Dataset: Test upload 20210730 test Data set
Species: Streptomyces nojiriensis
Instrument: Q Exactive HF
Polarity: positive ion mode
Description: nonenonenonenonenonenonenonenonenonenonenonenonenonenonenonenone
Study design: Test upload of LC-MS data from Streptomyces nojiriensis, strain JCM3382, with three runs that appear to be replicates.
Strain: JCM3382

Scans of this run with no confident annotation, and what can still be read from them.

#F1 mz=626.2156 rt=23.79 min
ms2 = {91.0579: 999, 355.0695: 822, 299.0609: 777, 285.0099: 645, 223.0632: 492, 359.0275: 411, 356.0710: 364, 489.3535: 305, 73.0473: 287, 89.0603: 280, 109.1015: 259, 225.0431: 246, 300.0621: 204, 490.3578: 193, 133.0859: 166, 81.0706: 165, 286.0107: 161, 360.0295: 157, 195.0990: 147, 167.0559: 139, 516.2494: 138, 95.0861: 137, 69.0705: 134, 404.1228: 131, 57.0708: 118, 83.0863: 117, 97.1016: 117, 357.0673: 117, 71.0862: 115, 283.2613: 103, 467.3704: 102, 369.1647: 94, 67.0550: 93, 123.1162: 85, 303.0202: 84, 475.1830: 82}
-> Likely siloxane background ion.

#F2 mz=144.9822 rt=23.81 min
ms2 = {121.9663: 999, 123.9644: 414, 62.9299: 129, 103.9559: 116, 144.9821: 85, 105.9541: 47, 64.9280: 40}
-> Likely inorganic or metal-containing ion.

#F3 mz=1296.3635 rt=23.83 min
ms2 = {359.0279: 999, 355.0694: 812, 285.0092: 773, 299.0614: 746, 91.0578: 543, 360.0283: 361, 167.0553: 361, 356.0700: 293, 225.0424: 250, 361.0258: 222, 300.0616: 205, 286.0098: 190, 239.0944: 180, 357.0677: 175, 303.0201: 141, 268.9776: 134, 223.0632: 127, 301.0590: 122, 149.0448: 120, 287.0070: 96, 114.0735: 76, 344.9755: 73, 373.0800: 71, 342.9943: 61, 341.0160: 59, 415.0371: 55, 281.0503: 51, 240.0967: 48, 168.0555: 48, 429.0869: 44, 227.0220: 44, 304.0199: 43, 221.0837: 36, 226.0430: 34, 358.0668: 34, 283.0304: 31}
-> Likely siloxane background ion.

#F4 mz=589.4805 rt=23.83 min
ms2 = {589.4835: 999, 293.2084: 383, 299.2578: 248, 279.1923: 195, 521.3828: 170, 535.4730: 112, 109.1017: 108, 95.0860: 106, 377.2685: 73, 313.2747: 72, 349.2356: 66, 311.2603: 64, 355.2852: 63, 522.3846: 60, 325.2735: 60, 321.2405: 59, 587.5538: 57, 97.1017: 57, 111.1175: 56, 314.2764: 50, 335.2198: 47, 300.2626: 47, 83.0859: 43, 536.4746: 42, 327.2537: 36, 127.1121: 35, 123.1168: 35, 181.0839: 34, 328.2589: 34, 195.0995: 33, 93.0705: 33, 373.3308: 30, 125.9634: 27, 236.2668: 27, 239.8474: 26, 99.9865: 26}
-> Best ion formula, uncertain: C35H66NaO5+. The call may need more than this one scan.
Peak formulas, by exact mass: 589.4835 = C35H66NaO5+ precursor; 535.4730 = C34H63O4+; 355.2852 = C21H39O4+; 349.2356 = C19H34NaO4+; 335.2198 = C18H32NaO4+; 327.2537 = C19H35O4+; 325.2735 = C20H37O3+; 321.2405 = C18H34NaO3+; 313.2747 = C19H37O3+; 299.2578 = C18H35O3+; 293.2084 = C16H30NaO3+; 195.0995 = C9H16NaO3+; 181.0839 = C8H14NaO3+; 127.1121 = C8H15O+; 123.1168 = C9H15+; 111.1175 = C8H15+; 109.1017 = C8H13+; 97.1017 = C7H13+; 95.0860 = C7H11+; 93.0705 = C7H9+; 83.0859 = C6H11+

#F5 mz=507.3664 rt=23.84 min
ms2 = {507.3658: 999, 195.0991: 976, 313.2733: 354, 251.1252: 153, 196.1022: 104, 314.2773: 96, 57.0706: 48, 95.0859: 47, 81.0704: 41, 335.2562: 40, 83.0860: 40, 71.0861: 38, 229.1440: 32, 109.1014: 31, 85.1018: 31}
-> Best ion formula, uncertain: C28H52NaO6+.
Peak formulas, by exact mass: 507.3658 = C28H52NaO6+ precursor; 335.2562 = C19H36NaO3+; 251.1252 = C12H20NaO4+; 195.0991 = C9H16NaO3+; 95.0859 = C7H11+; 83.0860 = C6H11+; 81.0704 = C6H9+; 57.0706 = C4H9+

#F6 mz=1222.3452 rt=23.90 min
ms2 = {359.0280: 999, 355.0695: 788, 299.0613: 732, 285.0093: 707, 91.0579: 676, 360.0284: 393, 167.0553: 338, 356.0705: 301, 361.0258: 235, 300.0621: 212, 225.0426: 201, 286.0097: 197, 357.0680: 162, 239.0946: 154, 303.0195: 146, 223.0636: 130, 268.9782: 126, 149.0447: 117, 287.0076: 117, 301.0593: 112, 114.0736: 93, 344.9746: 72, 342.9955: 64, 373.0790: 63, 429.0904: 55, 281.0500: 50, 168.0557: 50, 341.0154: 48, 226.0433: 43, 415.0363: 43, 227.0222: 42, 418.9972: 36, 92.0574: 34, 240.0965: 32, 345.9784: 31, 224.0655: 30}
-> Likely siloxane background ion.

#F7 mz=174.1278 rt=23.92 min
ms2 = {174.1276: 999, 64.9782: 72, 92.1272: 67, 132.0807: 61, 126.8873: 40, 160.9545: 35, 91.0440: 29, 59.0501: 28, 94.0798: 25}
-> Best ion formula, uncertain: C12H16N+.

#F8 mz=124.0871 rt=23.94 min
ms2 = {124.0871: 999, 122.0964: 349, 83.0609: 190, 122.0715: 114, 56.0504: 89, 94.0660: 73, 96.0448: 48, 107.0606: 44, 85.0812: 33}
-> Composition C6H10N3+; not identified further.

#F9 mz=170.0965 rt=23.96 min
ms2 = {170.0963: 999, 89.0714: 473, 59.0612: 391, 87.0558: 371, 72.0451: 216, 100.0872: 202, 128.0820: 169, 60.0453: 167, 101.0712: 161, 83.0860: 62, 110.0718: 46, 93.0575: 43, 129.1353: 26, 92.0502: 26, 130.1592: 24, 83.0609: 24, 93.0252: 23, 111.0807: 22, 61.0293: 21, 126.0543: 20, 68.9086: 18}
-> Best ion formula, uncertain: C12H12N+. The call may need more than this one scan. Much of the strong signal is not assigned to this ion.

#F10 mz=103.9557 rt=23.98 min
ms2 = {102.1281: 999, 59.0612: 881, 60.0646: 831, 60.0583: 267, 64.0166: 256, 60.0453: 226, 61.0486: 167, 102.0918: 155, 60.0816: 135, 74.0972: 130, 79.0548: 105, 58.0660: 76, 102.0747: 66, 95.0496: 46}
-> No annotation.

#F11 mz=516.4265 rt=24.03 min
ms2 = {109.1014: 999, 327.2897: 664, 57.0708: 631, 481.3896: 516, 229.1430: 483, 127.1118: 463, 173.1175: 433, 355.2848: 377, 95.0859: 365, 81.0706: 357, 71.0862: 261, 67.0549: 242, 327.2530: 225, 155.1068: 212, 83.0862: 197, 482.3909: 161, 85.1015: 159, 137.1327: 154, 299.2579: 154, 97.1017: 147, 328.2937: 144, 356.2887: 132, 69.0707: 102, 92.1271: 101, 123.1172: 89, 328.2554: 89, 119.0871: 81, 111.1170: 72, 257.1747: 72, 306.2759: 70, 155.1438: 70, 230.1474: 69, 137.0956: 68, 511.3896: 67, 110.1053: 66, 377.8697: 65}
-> Best ion formula, uncertain: C29H58NO6+.
Peak formulas, by exact mass: 481.3896 = C29H53O5+; 355.2848 = C21H39O4+; 327.2897 = C20H39O3+; 327.2530 = C19H35O4+; 299.2579 = C18H35O3+; 257.1747 = C14H25O4+; 229.1430 = C12H21O4+; 173.1175 = C9H17O3+; 155.1438 = C10H19O+; 155.1068 = C9H15O2+; 137.1327 = C10H17+; 137.0956 = C9H13O+; 127.1118 = C8H15O+; 123.1172 = C9H15+; 111.1170 = C8H15+; 109.1014 = C8H13+; 97.1017 = C7H13+; 95.0859 = C7H11+; 85.1015 = C6H13+; 83.0862 = C6H11+; 81.0706 = C6H9+; 71.0862 = C5H11+; 69.0707 = C5H9+; 67.0549 = C5H7+; 57.0708 = C4H9+

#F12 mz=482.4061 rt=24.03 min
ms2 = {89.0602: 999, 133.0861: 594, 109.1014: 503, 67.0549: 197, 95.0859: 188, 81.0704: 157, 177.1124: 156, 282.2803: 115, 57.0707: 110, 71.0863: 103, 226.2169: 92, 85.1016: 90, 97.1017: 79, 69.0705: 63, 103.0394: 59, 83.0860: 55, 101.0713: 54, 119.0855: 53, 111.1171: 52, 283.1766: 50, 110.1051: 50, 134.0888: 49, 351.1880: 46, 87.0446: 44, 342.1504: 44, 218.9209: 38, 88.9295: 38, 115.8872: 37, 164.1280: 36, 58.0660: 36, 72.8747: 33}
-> Likely formula C25H52O7 ([M+NH4]+, ion C25H56NO7+). A better scan would help confirm this.
Candidates for C25H52O7 [M+NH4]+, with the chance of each: CCCCCCCCCCCCCOCCOCCOCCOCCOCCOCCO (17%); CCCCCCCCCCCC(C)OCCOCCOCCOCCOCCOCCO (in silico) (10%); CC(C)CCCCCCCCCCOCCOCCOCCOCCOCCOCCO (3%); none of these (70%)
Peak formulas, by exact mass: 283.1766 = C12H27O7+; 226.2169 = C14H28NO+; 119.0855 = C9H11+; 111.1171 = C8H15+; 109.1014 = C8H13+; 103.0394 = C4H7O3+; 97.1017 = C7H13+; 95.0859 = C7H11+; 87.0446 = C4H7O2+; 85.1016 = C6H13+; 83.0860 = C6H11+; 81.0704 = C6H9+; 71.0863 = C5H11+; 69.0705 = C5H9+; 67.0549 = C5H7+; 57.0707 = C4H9+

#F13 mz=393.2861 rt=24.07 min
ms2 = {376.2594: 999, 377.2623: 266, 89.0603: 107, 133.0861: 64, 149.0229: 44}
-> Best ion formula, uncertain: C21H37N4O3+.
Candidates for C21H33N3O3 [M+NH4]+, with the chance of each: CC(C)(C)C(=O)Nc1cc(NC(=O)C(C)(C)C)cc(NC(=O)C(C)(C)C)c1 (25%); none of these (75%)
Peak formulas, by exact mass: 376.2594 = C21H34N3O3+; 149.0229 = C8H5O3+

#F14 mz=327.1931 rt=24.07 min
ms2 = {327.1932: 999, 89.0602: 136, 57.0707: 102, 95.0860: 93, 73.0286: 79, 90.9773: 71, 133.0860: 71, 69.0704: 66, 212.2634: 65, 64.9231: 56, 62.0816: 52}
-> Likely formula C19H28O3 ([M+Na]+, ion C19H28NaO3+). Another ion of the same compound would help confirm this.
Peak formulas, by exact mass: 327.1932 = C19H28NaO3+ precursor; 95.0860 = C7H11+; 73.0286 = C3H5O2+; 69.0704 = C5H9+; 57.0707 = C4H9+

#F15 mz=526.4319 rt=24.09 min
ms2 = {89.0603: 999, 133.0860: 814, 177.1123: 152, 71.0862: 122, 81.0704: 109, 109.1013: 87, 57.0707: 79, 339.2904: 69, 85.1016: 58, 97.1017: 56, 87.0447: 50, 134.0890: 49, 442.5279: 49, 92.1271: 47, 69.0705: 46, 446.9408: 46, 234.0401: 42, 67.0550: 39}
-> [M+NH4]+ of C27H56O8; a weak lead is CCCCCCCCCCCCCOCCOCCOCCOCCOCCOCCOCCO or something close to it. Class: Organooxygen compounds.
Candidates for C27H56O8 [M+NH4]+, with the chance of each: CCCCCCCCCCCCCOCCOCCOCCOCCOCCOCCOCCO (45%); CC(C)CCCCCCCCCCOCCOCCOCCOCCOCCOCCOCCO (4%); none of these (51%)
Peak formulas, by exact mass: 109.1013 = C8H13+; 97.1017 = C7H13+; 87.0447 = C4H7O2+; 85.1016 = C6H13+; 81.0704 = C6H9+; 71.0862 = C5H11+; 69.0705 = C5H9+; 57.0707 = C4H9+

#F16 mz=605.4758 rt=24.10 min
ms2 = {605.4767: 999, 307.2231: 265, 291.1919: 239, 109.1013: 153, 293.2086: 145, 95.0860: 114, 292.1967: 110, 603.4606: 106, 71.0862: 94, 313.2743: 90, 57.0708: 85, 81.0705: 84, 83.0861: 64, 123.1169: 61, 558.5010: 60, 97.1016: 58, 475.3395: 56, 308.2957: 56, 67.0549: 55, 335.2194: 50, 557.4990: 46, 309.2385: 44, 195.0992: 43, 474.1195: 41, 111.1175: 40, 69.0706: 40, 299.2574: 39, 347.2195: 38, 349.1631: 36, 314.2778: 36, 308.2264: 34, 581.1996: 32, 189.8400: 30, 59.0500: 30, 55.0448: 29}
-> Fragments with one fitting formula: 123.1169 C9H15+, 111.1175 C8H15+, 109.1013 C8H13+, 97.1016 C7H13+, 95.0860 C7H11+, 83.0861 C6H11+.
